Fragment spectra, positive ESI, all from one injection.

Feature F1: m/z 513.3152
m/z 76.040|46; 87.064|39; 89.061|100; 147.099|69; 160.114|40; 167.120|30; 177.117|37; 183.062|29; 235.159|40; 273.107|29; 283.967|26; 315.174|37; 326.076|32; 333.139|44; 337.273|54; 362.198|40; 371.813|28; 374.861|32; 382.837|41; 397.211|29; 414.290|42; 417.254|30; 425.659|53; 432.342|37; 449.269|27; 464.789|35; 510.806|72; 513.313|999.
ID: Fragments with one fitting formula: 89.061 C4H9O2+, 76.040 C2H6NO2+. RT = 3.7 min

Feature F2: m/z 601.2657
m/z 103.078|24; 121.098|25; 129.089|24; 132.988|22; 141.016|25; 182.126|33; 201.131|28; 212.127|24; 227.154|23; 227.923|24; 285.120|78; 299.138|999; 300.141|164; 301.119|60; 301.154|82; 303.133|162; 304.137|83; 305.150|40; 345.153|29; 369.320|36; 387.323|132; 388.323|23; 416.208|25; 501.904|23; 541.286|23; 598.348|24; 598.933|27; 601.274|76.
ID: Likely formula C33H36N4O7 ([M+H]+, ion C33H37N4O7+). Class: Tetrapyrroles and derivatives. Estimated probability 0.88. RT = 3.6 min.
Assigned peaks: 299.138 C17H19N2O3+; 301.154 C17H21N2O3+; 304.137 C13H22NO7+

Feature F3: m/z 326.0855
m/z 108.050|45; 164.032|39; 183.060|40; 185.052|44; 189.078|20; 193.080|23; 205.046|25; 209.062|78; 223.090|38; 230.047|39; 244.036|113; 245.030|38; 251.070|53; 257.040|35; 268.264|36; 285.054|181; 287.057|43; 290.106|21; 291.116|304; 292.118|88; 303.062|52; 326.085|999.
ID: [M+H]+ of C18H13ClFN3; best candidate, uncertain: Midazolam, Cc1ncc2n1-c1ccc(Cl)cc1C(c1ccccc1F)=NC2. RT = 3.1 min

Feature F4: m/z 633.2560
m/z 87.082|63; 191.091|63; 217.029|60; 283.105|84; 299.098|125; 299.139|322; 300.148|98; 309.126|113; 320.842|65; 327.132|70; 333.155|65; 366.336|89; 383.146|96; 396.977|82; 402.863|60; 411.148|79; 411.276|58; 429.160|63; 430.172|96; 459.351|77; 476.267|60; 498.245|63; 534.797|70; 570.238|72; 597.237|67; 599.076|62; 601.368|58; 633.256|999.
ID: Mass differences fit 2 H2O to 597.237, C8H13NO5 to 430.172. RT = 3.7 min

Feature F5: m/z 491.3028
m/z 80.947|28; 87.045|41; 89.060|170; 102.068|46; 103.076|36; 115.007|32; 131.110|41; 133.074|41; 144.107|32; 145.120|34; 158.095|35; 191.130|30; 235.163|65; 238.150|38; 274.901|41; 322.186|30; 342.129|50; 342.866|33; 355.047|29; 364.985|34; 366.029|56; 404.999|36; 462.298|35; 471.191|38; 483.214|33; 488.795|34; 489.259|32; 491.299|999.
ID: Fragments with one fitting formula: 103.076 C5H11O2+, 89.060 C4H9O2+, 87.045 C4H7O2+. RT = 3.7 min

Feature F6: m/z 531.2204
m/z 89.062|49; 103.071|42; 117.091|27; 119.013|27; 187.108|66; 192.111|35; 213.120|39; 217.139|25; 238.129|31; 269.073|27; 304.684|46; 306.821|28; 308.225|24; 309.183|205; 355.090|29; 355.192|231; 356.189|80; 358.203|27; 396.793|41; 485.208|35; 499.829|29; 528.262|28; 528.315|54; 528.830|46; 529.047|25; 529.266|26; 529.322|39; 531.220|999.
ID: Ion formula probably C26H36NaO10+. RT = 3.8 min

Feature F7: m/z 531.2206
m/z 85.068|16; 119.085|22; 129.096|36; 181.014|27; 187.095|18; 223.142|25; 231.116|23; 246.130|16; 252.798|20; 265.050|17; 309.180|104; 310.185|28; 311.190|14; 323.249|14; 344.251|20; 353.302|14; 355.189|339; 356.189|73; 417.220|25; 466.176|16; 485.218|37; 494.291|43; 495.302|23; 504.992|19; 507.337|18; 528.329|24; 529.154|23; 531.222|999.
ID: Ion formula probably C26H36NaO10+. This scan alone may not settle the call. Estimated probability 0.79. RT = 3.8 min.
Assigned peaks: 119.085 C9H11+; 181.014 C8H5O5+; 187.095 C9H15O4+; 231.116 C18H15+; 417.220 C22H34NaO6+; 531.222 C26H36NaO10+ (precursor)

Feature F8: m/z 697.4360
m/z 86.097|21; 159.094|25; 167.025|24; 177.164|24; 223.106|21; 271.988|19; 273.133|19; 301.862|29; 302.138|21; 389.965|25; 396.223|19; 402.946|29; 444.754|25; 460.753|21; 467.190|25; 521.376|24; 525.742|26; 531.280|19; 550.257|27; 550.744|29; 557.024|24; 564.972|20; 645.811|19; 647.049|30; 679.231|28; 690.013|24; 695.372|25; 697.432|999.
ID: Ion formula probably C38H62N2NaO8+. Another ion of the same compound would help confirm this. RT = 3.3 min

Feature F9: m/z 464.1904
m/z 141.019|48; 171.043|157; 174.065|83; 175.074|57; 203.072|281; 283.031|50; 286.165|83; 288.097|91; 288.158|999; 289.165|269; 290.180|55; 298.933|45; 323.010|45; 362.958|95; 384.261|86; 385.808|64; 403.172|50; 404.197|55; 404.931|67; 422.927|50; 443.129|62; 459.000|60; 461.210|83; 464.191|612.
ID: Likely formula C23H29NO9 ([M+H]+, ion C23H30NO9+). Class: Organooxygen compounds. Estimated probability 0.87. RT = 3.1 min.
Possible structures for C23H29NO9 [M+H]+ (probability): 20% COc1cc(C=CC=CC(=O)N2CCCCC2)ccc1OC1OC(C(=O)O)C(O)C(O)C1O (in silico); 80% not listed
Assigned peaks: 141.019 C6H5O4+; 171.043 C11H7O2+; 175.074 C11H11O2+; 286.165 C14H24NO5+; 288.158 C17H22NO3+; 289.165 C14H25O6+; 403.172 C22H27O7+; 464.191 C23H30NO9+ (precursor)

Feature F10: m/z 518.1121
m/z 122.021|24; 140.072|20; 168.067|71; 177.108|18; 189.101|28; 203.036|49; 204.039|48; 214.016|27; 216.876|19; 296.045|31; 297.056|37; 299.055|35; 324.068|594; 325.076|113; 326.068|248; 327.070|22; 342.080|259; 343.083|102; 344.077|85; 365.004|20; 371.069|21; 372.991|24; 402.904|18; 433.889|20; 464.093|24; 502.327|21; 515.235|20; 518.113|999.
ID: [M+H]+ of C24H21ClFN3O7; a weak lead is 1-hydroxymidazolam beta-glucuronide, O=C(O)C1OC(OCc2ncc3n2-c2ccc(Cl)cc2C(c2ccccc2F)=NC3)C(O)C(O)C1O or something close to it. Class: Benzodiazepines. Estimated probability 0.64. RT = 2.8 min.
Possible structures for C24H21ClFN3O7 [M+H]+ (probability): 64% 1-hydroxymidazolam beta-glucuronide, O=C(O)C1OC(OCc2ncc3n2-c2ccc(Cl)cc2C(c2ccccc2F)=NC3)C(O)C(O)C1O; 5% 4-hydroxymidazolam beta-glucuronide, Cc1ncc2n1-c1ccc(Cl)cc1C(c1ccccc1F)=NC2OC1OC(C(=O)O)C(O)C(O)C1O; 31% not listed
Assigned peaks: 168.067 C5H11FNO4+; 342.080 C18H14ClFN3O+; 518.113 C24H22ClFN3O7+ (precursor)

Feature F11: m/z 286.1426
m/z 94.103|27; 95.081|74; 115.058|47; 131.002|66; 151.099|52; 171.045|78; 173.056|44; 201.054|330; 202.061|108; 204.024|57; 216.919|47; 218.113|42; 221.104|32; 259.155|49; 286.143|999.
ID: [M+H]+ of C17H19NO3; a weak lead is Piperine, O=C(C=CC=Cc1ccc2c(c1)OCO2)N1CCCCC1 or something close to it. RT = 3.9 min

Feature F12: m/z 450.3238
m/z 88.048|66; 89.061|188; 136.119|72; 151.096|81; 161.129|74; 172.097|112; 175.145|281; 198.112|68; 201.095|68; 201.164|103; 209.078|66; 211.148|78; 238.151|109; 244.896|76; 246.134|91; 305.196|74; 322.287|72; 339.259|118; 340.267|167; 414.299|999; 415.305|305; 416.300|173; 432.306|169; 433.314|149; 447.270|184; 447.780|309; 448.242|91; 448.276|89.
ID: Likely formula C26H43NO5 ([M+H]+, ion C26H44NO5+). Class: Steroids and steroid derivatives. Estimated probability 0.89. RT = 3.7 min.
Possible structures for C26H43NO5 [M+H]+ (probability): 28% glycodeoxycholic acid, CC(CCC(=O)NCC(=O)O)C1CCC2C3CCC4CC(O)CCC4(C)C3CC(O)C12C; 3% Glycohyodeoxycholic acid, CC(CCC(=O)NCC(=O)O)C1CCC2C3CC(O)C4CC(O)CCC4(C)C3CCC12C; 69% not listed
Assigned peaks: 151.096 C6H15O4+; 172.097 C8H14NO3+; 198.112 C10H16NO3+; 201.164 C15H21+; 209.078 C11H13O4+; 211.148 C16H19+; 246.134 C11H20NO5+; 414.299 C26H40NO3+; 432.306 C26H42NO4+

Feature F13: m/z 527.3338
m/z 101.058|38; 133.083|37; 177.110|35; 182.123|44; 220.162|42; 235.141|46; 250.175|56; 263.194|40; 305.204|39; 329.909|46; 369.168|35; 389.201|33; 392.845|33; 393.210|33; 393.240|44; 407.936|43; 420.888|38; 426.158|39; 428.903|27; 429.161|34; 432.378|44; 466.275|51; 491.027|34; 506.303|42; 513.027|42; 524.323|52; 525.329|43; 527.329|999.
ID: Ion formula probably C30H48NaO6+. Another ion of the same compound would help confirm this. RT = 4.0 min

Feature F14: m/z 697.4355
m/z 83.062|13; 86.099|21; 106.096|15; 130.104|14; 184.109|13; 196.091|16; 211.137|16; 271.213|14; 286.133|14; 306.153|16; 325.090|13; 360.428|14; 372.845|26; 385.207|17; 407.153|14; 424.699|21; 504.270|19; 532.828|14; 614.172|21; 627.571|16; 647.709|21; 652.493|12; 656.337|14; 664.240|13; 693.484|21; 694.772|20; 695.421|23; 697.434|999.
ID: Ion formula probably C38H62N2NaO8+. Another ion of the same compound would help confirm this. RT = 3.3 min

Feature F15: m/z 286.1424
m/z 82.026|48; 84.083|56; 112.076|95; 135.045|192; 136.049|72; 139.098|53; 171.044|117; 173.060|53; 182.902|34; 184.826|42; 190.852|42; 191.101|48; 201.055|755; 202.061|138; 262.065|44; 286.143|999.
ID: Likely Piperine, O=C(C=CC=Cc1ccc2c(c1)OCO2)N1CCCCC1 (C17H19NO3, [M+H]+). Class: Benzodioxoles. Estimated probability 0.88. RT = 3.9 min.
Possible structures for C17H19NO3 [M+H]+ (probability): 88% Piperine, O=C(C=CC=Cc1ccc2c(c1)OCO2)N1CCCCC1; 12% not listed
Assigned peaks: 112.076 C6H10NO+; 171.044 C11H7O2+; 173.060 C11H9O2+; 201.055 C12H9O3+; 286.143 C17H20NO3+ (precursor)

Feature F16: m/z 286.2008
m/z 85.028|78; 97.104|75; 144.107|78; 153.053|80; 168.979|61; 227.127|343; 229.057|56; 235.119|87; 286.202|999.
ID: Ion formula C15H28NO4+; adduct and structure open. Class: Fatty Acyls. This scan alone may not settle the call. Estimated probability 0.98. RT = 2.9 min.
Assigned peaks: 85.028 C4H5O2+; 153.053 C8H9O3+; 227.127 C12H19O4+; 286.202 C15H28NO4+ (precursor)

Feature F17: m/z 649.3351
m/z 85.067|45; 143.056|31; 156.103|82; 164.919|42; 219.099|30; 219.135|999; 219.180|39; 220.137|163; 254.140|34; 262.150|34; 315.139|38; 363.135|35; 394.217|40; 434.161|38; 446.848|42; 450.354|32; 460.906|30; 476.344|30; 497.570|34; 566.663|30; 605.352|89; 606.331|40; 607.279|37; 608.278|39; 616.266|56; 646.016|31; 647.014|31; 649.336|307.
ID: Ion formula probably C32H51NNaO11+. The selected precursor is its M+1 isotope peak. Estimated probability 0.62. RT = 3.4 min

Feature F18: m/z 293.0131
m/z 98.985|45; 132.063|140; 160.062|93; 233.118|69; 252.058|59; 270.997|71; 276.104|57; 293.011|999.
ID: Likely sulfamethizole, Cc1nnc(NS(=O)(=O)c2ccc(N)cc2)s1 (C9H10N4O2S2, [M+Na]+). Class: Benzene and substituted derivatives. Another ion of the same compound would help confirm this. Estimated probability 0.87. RT = 2.5 min

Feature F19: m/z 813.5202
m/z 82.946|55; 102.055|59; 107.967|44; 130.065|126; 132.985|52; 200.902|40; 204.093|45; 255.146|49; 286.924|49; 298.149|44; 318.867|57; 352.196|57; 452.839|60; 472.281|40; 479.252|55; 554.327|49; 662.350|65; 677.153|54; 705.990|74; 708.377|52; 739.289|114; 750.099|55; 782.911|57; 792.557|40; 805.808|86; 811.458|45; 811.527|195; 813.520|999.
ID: Fragments with one fitting formula: 130.065 C9H8N+, 102.055 C4H8NO2+. RT = 3.6 min

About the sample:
Sample origin: Homo sapiens
Acquired on: maXis
Title: DrugMetabolism
